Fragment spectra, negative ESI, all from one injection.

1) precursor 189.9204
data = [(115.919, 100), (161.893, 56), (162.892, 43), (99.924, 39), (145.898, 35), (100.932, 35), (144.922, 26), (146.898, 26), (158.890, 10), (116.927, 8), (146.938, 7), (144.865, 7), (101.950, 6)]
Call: Likely inorganic or metal-containing ion. Estimated probability 0.80. Eluted at 18.2 min. CE 21.5.

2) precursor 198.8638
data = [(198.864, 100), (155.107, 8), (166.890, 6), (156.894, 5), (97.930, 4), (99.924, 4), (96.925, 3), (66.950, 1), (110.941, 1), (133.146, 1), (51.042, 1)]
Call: Likely inorganic or metal-containing ion. Estimated probability 0.80. Eluted at 18.2 min. CE 21.5.

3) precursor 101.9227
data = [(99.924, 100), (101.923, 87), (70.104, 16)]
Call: Likely inorganic or metal-containing ion. A better scan would help confirm this. Estimated probability 0.78. The spectrum may be mixed. Eluted at 18.2 min. CE 21.5.

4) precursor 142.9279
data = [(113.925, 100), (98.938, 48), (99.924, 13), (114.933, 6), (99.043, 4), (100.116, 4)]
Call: Likely inorganic or metal-containing ion. Estimated probability 0.80. Eluted at 18.2 min. CE 21.5.

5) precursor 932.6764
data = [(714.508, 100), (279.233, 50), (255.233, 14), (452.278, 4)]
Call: Best ion formula, uncertain: C54H95NO9P-. Estimated probability 0.60. Eluted at 18.2 min. CE 21.5.
Peaks:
  714.508 = C39H73NO8P-
  452.278 = C21H43NO7P-
  279.233 = C18H31O2-
  255.233 = C16H31O2-

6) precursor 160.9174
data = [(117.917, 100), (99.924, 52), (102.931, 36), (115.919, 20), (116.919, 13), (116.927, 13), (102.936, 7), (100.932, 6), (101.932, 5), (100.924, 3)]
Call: Likely inorganic or metal-containing ion. Estimated probability 0.80. The spectrum may be mixed. Eluted at 18.2 min. CE 21.5.

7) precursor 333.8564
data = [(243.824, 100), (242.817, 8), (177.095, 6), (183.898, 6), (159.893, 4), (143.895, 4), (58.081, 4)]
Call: Likely inorganic or metal-containing ion. A better scan would help confirm this. Estimated probability 0.78. Eluted at 18.2 min. CE 21.5.

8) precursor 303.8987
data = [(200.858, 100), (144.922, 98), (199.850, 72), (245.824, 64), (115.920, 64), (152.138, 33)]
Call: Likely inorganic or metal-containing ion. Estimated probability 0.80. Eluted at 18.2 min. CE 21.5.

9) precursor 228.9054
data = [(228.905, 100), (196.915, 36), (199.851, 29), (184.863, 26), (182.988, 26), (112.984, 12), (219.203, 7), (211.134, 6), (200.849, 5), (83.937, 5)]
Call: Likely inorganic or metal-containing ion. Estimated probability 0.80. The spectrum may be mixed. Eluted at 18.3 min. CE 21.5.

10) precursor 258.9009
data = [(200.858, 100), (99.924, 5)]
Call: Likely inorganic or metal-containing ion. A better scan would help confirm this. Estimated probability 0.78. Eluted at 18.3 min. CE 21.5.

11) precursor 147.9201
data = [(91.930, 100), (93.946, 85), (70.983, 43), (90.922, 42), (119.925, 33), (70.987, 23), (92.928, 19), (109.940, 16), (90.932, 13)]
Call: Likely inorganic or metal-containing ion. Estimated probability 0.80. Eluted at 18.3 min. CE 21.5.

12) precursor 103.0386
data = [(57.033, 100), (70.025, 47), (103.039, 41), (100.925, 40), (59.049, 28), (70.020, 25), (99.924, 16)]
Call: Mass differences fit CH2O2 to 57.033. The spectrum may be mixed. Eluted at 18.3 min. CE 21.5.

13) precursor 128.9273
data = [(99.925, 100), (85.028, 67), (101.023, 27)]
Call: Likely inorganic or metal-containing ion. A better scan would help confirm this. Estimated probability 0.78. The spectrum may be mixed. Eluted at 18.3 min. CE 21.5.

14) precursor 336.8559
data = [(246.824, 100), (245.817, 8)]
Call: Likely inorganic or metal-containing ion. A better scan would help confirm this. Estimated probability 0.78. Eluted at 18.3 min. CE 21.5.

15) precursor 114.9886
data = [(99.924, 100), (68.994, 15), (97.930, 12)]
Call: Likely inorganic or metal-containing ion. A better scan would help confirm this. Estimated probability 0.78. The spectrum may be mixed. Eluted at 18.3 min. CE 21.5.

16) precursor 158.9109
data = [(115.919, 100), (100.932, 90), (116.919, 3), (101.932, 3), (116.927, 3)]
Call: Likely inorganic or metal-containing ion. Estimated probability 0.80. The spectrum may be mixed. Eluted at 18.3 min. CE 21.5.

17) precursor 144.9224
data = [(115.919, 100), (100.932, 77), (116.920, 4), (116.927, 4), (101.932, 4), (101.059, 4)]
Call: Likely inorganic or metal-containing ion. Estimated probability 0.80. Eluted at 18.3 min. CE 21.5.

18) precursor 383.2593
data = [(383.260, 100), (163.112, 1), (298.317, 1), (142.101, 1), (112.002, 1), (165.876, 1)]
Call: Best ion formula, uncertain: C25H35O3-. Eluted at 18.3 min. CE 21.5.

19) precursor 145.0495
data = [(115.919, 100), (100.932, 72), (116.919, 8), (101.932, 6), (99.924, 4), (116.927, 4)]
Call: Likely inorganic or metal-containing ion. Estimated probability 0.80. The spectrum may be mixed. Eluted at 18.3 min. CE 21.5.

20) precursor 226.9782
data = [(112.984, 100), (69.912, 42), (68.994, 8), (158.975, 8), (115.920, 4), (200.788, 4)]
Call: Likely inorganic or metal-containing ion. A better scan would help confirm this. Estimated probability 0.78. Eluted at 18.3 min. CE 21.5.

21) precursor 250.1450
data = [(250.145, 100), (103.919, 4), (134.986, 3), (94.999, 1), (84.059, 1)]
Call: Likely inorganic or metal-containing ion. A better scan would help confirm this. Estimated probability 0.78. Eluted at 18.3 min. CE 21.5.

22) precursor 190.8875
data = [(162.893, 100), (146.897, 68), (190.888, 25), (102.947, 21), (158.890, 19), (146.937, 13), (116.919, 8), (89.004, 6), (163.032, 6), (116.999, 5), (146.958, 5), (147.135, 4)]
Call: Likely inorganic or metal-containing ion. Estimated probability 0.80. The spectrum may be mixed. Eluted at 18.3 min. CE 21.5.

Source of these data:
Sample origin: Solanum lycopersicum
MS platform: Thermo Q Exactive Plus Orbitrap
Preparation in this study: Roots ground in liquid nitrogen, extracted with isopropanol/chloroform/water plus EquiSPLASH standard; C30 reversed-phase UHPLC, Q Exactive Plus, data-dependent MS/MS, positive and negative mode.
Method: C30 reversed phase, negative mode
Treatment: control (no waterlogging)
Extract: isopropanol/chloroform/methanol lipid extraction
Material: roots
Strain: Moneymaker
Data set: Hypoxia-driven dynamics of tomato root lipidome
